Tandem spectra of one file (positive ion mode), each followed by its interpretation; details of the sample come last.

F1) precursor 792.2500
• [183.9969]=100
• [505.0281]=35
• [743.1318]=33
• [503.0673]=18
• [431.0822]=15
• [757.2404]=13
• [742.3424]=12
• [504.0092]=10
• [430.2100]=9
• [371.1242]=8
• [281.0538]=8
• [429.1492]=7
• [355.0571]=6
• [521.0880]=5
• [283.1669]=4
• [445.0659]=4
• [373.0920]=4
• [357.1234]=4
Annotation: Likely siloxane background ion. A better scan would help confirm this. (p = 0.93). Observed at 1030 s.

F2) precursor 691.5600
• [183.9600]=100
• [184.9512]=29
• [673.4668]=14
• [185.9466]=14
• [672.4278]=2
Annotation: Likely inorganic or metal-containing ion. A better scan would help confirm this. (p = 0.56). Observed at 1031 s.

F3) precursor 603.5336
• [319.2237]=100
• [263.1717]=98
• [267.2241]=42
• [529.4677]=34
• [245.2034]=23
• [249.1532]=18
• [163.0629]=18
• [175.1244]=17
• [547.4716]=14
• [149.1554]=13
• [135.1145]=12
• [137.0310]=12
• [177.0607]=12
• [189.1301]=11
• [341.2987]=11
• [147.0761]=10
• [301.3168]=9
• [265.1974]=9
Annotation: Ion formula probably C39H71O4+. A better scan would help confirm this. Some main peaks are unassigned, so the spectrum may be mixed. Observed at 1033 s.

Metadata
Sample origin: Homo sapiens
Instrument: LTQ Velos ETD
This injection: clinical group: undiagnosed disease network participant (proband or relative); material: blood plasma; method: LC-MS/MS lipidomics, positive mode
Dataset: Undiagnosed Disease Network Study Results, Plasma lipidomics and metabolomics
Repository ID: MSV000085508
